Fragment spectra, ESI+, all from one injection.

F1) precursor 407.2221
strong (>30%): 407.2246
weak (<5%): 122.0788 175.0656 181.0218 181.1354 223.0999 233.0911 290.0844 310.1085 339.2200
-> Tentative composition C19H35O9+. A better scan would help confirm this. Eluted at 185 s.

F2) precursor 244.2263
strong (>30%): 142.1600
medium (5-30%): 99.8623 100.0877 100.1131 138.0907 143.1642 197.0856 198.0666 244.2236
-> Likely formula C14H29NO2 ([M+H]+, ion C14H30NO2+). Estimated probability 0.74. Eluted at 210 s.
Peaks: 142.1600 C9H20N+; 100.1131 C6H14N+
Possible structures for C14H29NO2 [M+H]+ (probability): tributyl(carboxymethyl)azanium, CCCC[N+](CCCC)(CCCC)CC(=O)[O-] (0.16); 1-(dibutylamino)-3-prop-2-enoxypropan-2-ol, C=CCOCC(O)CN(CCCC)CCCC (0.05); something else (0.79)

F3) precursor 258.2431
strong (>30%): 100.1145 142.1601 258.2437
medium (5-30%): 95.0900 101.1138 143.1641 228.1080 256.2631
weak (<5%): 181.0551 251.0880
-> Likely formula C15H31NO2 ([M+H]+, ion C15H32NO2+). Estimated probability 0.71. Eluted at 236 s.
Peaks: 258.2437 C15H32NO2+ (precursor); 142.1601 C9H20N+

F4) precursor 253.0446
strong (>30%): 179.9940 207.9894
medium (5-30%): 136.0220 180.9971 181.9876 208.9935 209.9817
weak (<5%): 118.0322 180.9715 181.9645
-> Tentatively 2-(1,3-benzothiazol-2-ylsulfanyl)-N,N-dimethylacetamide, CN(C)C(=O)CSc1nc2ccccc2s1 (C11H12N2OS2, [M+H]+). Likely class: Benzothiazoles. A better scan would help confirm this. Estimated probability 0.54. Eluted at 254 s.
Peaks: 207.9894 C9H6NOS2+; 179.9940 C8H6NS2+; 136.0220 C7H6NS+
Possible structures for C11H12N2OS2 [M+H]+ (probability): 2-(1,3-benzothiazol-2-ylsulfanyl)-N,N-dimethylacetamide, CN(C)C(=O)CSc1nc2ccccc2s1 (0.54); something else (0.46)

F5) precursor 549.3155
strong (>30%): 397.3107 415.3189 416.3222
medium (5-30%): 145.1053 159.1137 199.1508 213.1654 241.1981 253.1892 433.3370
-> Not annotated. Eluted at 275 s.

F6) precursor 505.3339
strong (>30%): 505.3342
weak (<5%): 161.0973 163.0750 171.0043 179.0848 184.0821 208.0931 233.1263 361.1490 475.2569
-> Tentative composition C30H47O6+. What was isolated is the M+2 isotope of that ion. Eluted at 281 s.

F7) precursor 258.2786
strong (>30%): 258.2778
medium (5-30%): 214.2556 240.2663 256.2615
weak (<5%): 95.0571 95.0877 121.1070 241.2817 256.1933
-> Composition C16H36NO+; not identified further. Eluted at 304 s.

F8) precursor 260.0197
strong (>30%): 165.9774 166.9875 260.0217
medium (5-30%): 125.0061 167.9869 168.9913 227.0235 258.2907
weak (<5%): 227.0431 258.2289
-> Ranked ion formulas (unconfirmed): C9H10NO6S+ (67% of fragment height); C7H11NNaO6S+ (65% of fragment height). Eluted at 307 s.

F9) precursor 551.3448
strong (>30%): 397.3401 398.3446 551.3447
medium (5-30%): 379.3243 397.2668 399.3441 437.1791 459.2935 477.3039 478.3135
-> Ranked ion formulas (unconfirmed): C26H52N2O8P+ (91% of fragment height). Eluted at 326 s.

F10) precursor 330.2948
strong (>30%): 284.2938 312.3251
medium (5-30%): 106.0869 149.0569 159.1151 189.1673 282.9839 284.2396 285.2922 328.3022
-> Small ions: 106.0869 C4H12NO2+. Eluted at 340 s.

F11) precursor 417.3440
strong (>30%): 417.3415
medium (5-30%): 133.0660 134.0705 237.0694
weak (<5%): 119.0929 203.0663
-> Tentative composition C24H46N2NaO2+. Another ion of the same compound would help confirm this. Estimated probability 0.76. Eluted at 349 s.
Peaks: 417.3415 C24H46N2NaO2+ (precursor); 133.0660 C9H9O+

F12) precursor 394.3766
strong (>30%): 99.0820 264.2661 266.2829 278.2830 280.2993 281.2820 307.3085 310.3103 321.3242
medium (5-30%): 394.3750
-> Ranked ion formulas (unconfirmed): C24H48N3O+ (72% of fragment height). Eluted at 373 s.

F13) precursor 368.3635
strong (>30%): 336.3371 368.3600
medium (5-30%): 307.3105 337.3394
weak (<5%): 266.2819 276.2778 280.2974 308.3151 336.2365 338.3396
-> Neutral losses: CH4O to 336.3371. Ranked ion formulas (unconfirmed): C22H46N3O+ (57% of fragment height). Eluted at 387 s.

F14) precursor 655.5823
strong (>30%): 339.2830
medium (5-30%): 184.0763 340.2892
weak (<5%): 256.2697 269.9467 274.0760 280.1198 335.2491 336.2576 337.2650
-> Tentative composition C38H80NaO6+. A better scan would help confirm this. Some main peaks are unassigned, so the spectrum may be mixed. Eluted at 446 s.

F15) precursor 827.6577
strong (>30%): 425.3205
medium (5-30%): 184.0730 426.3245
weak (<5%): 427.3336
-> Composition C46H92NaO10+; not identified further. Another ion of the same compound would help confirm this. Eluted at 449 s.

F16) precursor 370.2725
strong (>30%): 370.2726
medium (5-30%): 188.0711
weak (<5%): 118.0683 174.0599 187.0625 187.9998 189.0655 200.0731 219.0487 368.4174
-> Tentative composition C24H36NO2+. Estimated probability 0.54. Eluted at 461 s.
Peaks: 370.2726 C24H36NO2+ (precursor); 188.0711 C11H10NO2+

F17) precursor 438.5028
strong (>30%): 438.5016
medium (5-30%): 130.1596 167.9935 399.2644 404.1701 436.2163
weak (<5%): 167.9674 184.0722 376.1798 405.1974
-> Small ions: 130.1596 C8H20N+. Eluted at 469 s.

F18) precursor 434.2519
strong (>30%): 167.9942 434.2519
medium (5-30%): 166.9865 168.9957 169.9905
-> Tentative composition C25H40NOS2+. Estimated probability 0.57. Eluted at 555 s.
Peaks: 434.2519 C25H40NOS2+ (precursor); 167.9942 C7H6NS2+
Possible structures for C25H39NOS2 [M+H]+ (probability): CCCCCCCCCCCCCCCCCC(=O)Sc1nc2ccccc2s1 (in silico) (0.11); something else (0.89)

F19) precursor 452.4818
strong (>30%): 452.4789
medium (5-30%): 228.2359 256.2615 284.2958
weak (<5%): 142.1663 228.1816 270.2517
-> Likely formula C30H61NO ([M+H]+, ion C30H62NO+). Eluted at 603 s.

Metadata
Source given for the study: animalia
Instrument: maXis
Preparation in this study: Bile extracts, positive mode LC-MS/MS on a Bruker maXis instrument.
Method: positive mode LC-MS/MS, maXis
Material: bile
Data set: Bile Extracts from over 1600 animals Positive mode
Tags: Bile Acids, Animals, Bile Salts
